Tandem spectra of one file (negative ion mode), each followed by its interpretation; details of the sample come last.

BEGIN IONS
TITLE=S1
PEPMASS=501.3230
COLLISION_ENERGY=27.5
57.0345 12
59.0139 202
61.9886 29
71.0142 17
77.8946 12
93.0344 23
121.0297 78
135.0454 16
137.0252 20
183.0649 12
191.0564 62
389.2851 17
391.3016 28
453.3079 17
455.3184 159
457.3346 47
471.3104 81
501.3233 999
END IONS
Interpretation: Ion formula probably C30H45O6-. Estimated probability 0.79.
Fragment ions: 57.0345 = C3H5O- | 59.0139 = C2H3O2- | 71.0142 = C3H3O2- | 93.0344 = C6H5O- | 121.0297 = C7H5O2- | 135.0454 = C8H7O2- | 137.0252 = C7H5O3- | 191.0564 = C7H11O6- | 389.2851 = C28H37O- (loss of C2H8O5) | 391.3016 = C28H39O- (loss of C2H6O5) | 455.3184 = C29H43O4- (loss of CH2O2) | 457.3346 = C29H45O4- (loss of CO2) | 471.3104 = C29H43O5- (loss of CH2O) | 501.3233 = C30H45O6- (precursor)

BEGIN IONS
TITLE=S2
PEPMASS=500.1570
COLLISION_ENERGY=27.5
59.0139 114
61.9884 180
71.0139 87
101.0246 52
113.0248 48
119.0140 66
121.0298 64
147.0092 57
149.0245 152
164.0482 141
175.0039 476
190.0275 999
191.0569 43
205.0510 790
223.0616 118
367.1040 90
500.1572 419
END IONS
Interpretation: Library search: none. Ranked ion formulas (unconfirmed): C25H26NO10- (score 0.60, explains 100%). Under C25H26NO10-: assigned ions: 367.1040 C17H19O9-, 223.0616 C11H11O5-, 205.0510 C11H9O4-, 191.0569 C7H11O6-, 149.0245 C8H5O3-, 121.0298 C7H5O2-, 113.0248 C5H5O3-, 101.0246 C4H5O3-, 71.0139 C3H3O2-, 59.0139 C2H3O2-.

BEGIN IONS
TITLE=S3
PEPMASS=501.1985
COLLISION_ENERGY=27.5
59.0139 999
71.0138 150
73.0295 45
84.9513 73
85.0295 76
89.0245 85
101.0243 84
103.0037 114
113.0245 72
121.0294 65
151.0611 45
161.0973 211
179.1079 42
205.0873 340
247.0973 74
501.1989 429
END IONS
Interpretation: Ion formula probably C23H33O12-. Estimated probability 0.61.
Fragment ions: 59.0139 = C2H3O2- | 71.0138 = C3H3O2- | 73.0295 = C3H5O2- | 85.0295 = C4H5O2- | 89.0245 = C3H5O3- | 101.0243 = C4H5O3- | 103.0037 = C3H3O4- | 113.0245 = C5H5O3- | 121.0294 = C7H5O2- | 151.0611 = C5H11O5- | 161.0973 = C11H13O- | 179.1079 = C11H15O2- | 205.0873 = C12H13O3- | 247.0973 = C14H15O4- | 501.1989 = C23H33O12- (precursor)

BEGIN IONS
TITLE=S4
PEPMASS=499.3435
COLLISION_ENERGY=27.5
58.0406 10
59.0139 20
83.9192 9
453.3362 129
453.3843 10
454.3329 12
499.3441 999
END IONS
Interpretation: The ion is C31H47O5-.

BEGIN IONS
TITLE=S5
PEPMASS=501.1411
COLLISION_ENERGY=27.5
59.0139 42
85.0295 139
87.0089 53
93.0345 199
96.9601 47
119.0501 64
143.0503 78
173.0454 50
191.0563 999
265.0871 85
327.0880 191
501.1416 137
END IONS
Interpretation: Ion C25H25O11-, likely [M-H]- of C25H26O11; structure open. Estimated probability 0.89.
Chance of each structure for C25H26O11 [M-H]-: O=C(O)C1C(c2ccc(O)cc2)C(C(=O)OC2CC(O)(C(=O)O)CC(O)C2O)C1c1ccc(O)cc1 (in silico) 0.15 | not listed 0.85
Fragment ions: 59.0139 = C2H3O2- | 85.0295 = C4H5O2- | 87.0089 = C3H3O3- | 93.0345 = C6H5O- | 119.0501 = C8H7O- | 143.0503 = C10H7O- | 173.0454 = C7H9O5- | 191.0563 = C7H11O6- | 265.0871 = C17H13O3- | 327.0880 = C18H15O6- (loss of C7H10O5) | 501.1416 = C25H25O11- (precursor)

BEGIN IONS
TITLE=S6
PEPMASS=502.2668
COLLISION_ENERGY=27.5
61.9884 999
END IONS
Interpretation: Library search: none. Ranked ion formulas (unconfirmed): C24H40NO10- (score 0.17, explains 71%).

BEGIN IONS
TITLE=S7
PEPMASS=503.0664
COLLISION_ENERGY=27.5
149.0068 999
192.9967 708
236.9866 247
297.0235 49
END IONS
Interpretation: Ion formula probably C24H15N4O7S-. Estimated probability 0.63.
Chance of each structure for C24H16N4O7S [M-H]-: COC(=O)c1ccccc1-n1c(-c2ccc([N+](=O)[O-])cc2)csc1=NC(=O)c1cccc([N+](=O)[O-])c1 0.34 | not listed 0.66
Fragment ions: 149.0068 = C8H5OS- | 192.9967 = C9H5O3S-

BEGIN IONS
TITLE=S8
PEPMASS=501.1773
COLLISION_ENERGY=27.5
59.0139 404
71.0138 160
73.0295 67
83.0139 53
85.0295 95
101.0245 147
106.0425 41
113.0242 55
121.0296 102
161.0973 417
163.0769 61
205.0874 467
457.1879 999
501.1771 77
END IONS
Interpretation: Ion formula probably C26H29O10-. Estimated probability 0.55.
Fragment ions: 59.0139 = C2H3O2- | 71.0138 = C3H3O2- | 73.0295 = C3H5O2- | 83.0139 = C4H3O2- | 85.0295 = C4H5O2- | 101.0245 = C4H5O3- | 113.0242 = C5H5O3- | 121.0296 = C7H5O2- | 161.0973 = C11H13O- | 163.0769 = C10H11O2- | 205.0874 = C12H13O3- | 457.1879 = C25H29O8- (loss of CO2) | 501.1771 = C26H29O10- (precursor)

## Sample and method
Study organism: Prunus persica
Mass spectrometer: Q Exactive
Data set: Reference metabolome of Prunus persica, several tissues, redundant spectra removed
